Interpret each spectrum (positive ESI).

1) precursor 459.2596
116.0669:5 169.1322:18[C9H17N2O+] 170.1355:5 197.1283:27[C10H17N2O2+] 198.1227:9[C9H16N3O2+] 200.1396:7[C9H18N3O2+] 215.1366:18[C10H19N2O3+] 217.1334:4[C13H17N2O+] 229.1528:37[C11H21N2O3+] 230.1551:6 231.1641:5 244.1314:6 263.1388:44[C14H19N2O3+] 264.1397:12 294.1829:5 360.1903:42[C19H26N3O4+ (C5H9NO lost)] 361.1917:11 421.2489:4[C21H33N4O5+ (C3H2 lost)] 422.2405:4 439.2593:5 457.2657:10 459.2595:100[precursor]
Result: C24H35N4O5+; most likely C24H34N4O5 as [M+H]+. No structure assigned. (p = 0.76). It comes off at 165 s.

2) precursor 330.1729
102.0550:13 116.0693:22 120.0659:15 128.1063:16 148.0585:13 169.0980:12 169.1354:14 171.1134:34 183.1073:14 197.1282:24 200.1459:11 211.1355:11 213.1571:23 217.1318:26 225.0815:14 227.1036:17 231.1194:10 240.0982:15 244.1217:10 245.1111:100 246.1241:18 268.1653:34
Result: Small ions: 116.0693 C5H10NO2+, 102.0550 C4H8NO2+. It comes off at 166 s.

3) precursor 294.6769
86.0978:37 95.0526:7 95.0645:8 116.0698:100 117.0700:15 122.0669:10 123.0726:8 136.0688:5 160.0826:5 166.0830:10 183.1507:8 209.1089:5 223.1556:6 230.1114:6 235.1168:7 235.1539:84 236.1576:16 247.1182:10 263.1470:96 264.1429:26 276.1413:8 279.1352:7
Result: Small ions: 86.0978 C5H12N+. Possible markers: 86.0978 (leucine or isoleucine immonium). It comes off at 168 s.

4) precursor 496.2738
86.0970:9[C5H12N+] 183.0782:7 183.1483:42[C10H19N2O+] 213.1605:13[C11H21N2O2+] 215.1386:9[C10H19N2O3+] 226.1198:8 229.1545:7[C11H21N2O3+] 238.1125:8[C6H16N5O5+] 262.1024:7[C9H16N3O6+] 263.1309:7[C16H15N4+] 266.1107:67 267.1176:9 328.2222:7 329.2218:6 351.1989:100 352.2036:23 353.2078:7 379.1934:71[C18H27N4O5+] 380.1937:14 478.2637:25[C23H36N5O6+ (H2O lost)] 479.2583:7 496.2743:84[precursor]
Result: Tentative composition C23H38N5O7+. This ion alone may not settle the call. (p = 0.52). It comes off at 171 s.

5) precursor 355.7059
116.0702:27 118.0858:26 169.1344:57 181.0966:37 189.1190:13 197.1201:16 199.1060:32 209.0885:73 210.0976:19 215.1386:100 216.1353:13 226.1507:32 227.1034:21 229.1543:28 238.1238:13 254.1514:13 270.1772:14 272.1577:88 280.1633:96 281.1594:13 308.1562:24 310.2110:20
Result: Small ions: 118.0858 C5H12NO2+, 116.0702 C5H10NO2+. It comes off at 174 s.

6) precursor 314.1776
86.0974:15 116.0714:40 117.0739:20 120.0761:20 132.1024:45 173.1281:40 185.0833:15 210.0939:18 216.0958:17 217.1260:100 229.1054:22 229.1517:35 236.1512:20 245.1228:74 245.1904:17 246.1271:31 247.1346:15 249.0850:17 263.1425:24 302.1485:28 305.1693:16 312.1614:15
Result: Tentative formulas, best first: C16H28NO3S+ (score 0.36, explains 65%). Small ions: 116.0714 C5H10NO2+, 86.0974 C5H12N+. It comes off at 185 s.

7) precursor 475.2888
116.0723:11[C5H10NO2+] 120.0830:4 169.1308:4 183.1450:9[C8H20N2NaO+] 197.1250:6 211.1382:9[C6H19N4O4+] 217.1307:7 219.1489:12 220.1575:4 229.1526:100 230.1592:17 245.1042:4 245.1335:8 247.1453:7 263.1353:7 310.2131:5 316.1869:4 344.1767:4 360.2212:4[C18H31N3NaO3+] 376.2180:10[C18H31N3NaO4+ (C5H9NO lost)] 473.2772:28 475.2902:51[precursor]
Result: Tentative composition C23H40N4NaO5+. This ion alone may not settle the call. (p = 0.77). It comes off at 188 s.

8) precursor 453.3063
86.0961:4[C5H12N+] 116.0685:17 154.1583:6[C10H20N+] 169.1331:4[C9H17N2O+] 195.1469:12 196.1550:2 205.1041:2 208.0952:3[C11H14NO3+] 211.1786:15[C12H23N2O+] 215.0966:2 215.1376:37[C10H19N2O3+] 223.1413:4 229.1525:7[C11H21N2O3+] 230.1063:5 239.1710:16[C8H23N4O4+] 245.1849:3[C12H25N2O3+] 263.1252:3[C15H19O4+] 336.2268:3[C18H30N3O3+] 340.2195:19[C17H30N3O4+] 341.2222:9 436.2395:3 453.3050:100[precursor]
Result: Tentative composition C23H41N4O5+. (p = 0.81). It comes off at 190 s.

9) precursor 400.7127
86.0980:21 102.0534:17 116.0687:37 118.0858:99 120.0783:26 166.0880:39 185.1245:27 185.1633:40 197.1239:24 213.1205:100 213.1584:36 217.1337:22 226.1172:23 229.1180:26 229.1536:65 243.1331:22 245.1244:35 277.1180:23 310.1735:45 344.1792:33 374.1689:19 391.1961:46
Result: Small ions: 118.0858 C5H12NO2+, 116.0687 C5H10NO2+, 102.0534 C4H8NO2+, 86.0980 C5H12N+. Possible markers: 86.0980 (leucine or isoleucine immonium). It comes off at 203 s.

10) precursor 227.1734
86.0970:16[C5H12N+] 114.0809:2 181.1094:6 182.1529:14[C11H20NO+ (CH3NO lost)] 199.1773:26 211.0978:6 227.1749:100[precursor]
Result: C12H23N2O2+; most likely C12H22N2O2 as [M+H]+. No structure assigned. Class: Carboxylic acids and derivatives. (p = 0.94). It comes off at 204 s.
Chance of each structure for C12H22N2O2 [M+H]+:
  Cyclo(L-leucyl-leucyl), CC(C)CC1NC(=O)C(CC(C)C)NC1=O (0.30)
  Cyclo-(Leu-Ile), CCC(C)C1N=C(O)C(CC(C)C)N=C1O (0.07)
  cyclo(L-isoleucyl-isoleucyl), CCC(C)C1NC(=O)C(C(C)CC)NC1=O (0.06)
  3,3,6,6-tetraethylpiperazine-2,5-dione, CCC1(CC)NC(=O)C(CC)(CC)NC1=O (0.05)
  something else (0.52)

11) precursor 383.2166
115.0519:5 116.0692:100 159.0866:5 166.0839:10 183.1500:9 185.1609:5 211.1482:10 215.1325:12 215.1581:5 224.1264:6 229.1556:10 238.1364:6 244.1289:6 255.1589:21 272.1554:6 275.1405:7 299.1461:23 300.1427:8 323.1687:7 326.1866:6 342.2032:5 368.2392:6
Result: Tentative formulas, best first: C19H31N2O6+ (score 0.18, explains 81%). Small ions: 116.0692 C5H10NO2+. It comes off at 205 s.

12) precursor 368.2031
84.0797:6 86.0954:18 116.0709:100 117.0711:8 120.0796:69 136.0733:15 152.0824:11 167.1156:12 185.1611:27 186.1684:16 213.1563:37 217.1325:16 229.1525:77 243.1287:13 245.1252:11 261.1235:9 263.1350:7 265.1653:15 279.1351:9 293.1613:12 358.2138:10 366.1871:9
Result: Small ions: 116.0709 C5H10NO2+, 86.0954 C5H12N+, 84.0797 C5H10N+. Possible markers: 86.0954 (leucine or isoleucine immonium). It comes off at 206 s.

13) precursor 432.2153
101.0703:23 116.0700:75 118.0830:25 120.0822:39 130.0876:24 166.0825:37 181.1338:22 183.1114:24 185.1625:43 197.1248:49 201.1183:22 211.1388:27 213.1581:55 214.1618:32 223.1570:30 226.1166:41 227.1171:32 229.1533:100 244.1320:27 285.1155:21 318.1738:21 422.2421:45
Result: Small ions: 130.0876 C6H12NO2+, 116.0700 C5H10NO2+, 101.0703 C4H9N2O+. It comes off at 206 s.

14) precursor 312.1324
121.0991:2[C9H13+] 130.0888:2 144.0492:2 156.0819:9[C11H10N+] 157.0710:3 178.0317:2 188.0676:3 194.0946:4[C14H12N+] 195.0967:2 206.0945:6 209.0969:3[C15H13O+] 214.0810:3 215.0330:3 239.0666:2 244.1708:2 268.1328:3 269.1304:3[C16H17N2O2+ (HNCO lost)] 295.1050:32[C17H15N2O3+ (NH3 lost)] 296.0751:2 297.1518:3 310.1476:3 312.1340:100[precursor]
Result: Tentative composition C17H18N3O3+. This scan alone may not settle the call. (p = 0.71). It comes off at 213 s.

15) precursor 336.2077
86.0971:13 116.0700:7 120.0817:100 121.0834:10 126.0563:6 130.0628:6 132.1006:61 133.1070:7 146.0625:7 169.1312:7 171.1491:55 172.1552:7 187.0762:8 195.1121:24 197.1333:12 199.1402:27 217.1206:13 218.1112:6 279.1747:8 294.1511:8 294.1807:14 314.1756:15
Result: Small ions: 116.0700 C5H10NO2+, 86.0971 C5H12N+. It comes off at 214 s.

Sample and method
Species: Staphylococcus haemolyticus
Acquired on: maXis
This injection: extract: methanol; setting: healthy human skin isolate; material: bacterial culture supernatant extract; medium: Tryptic Soy Broth
Project: Staphylococcus healthy skin isolates
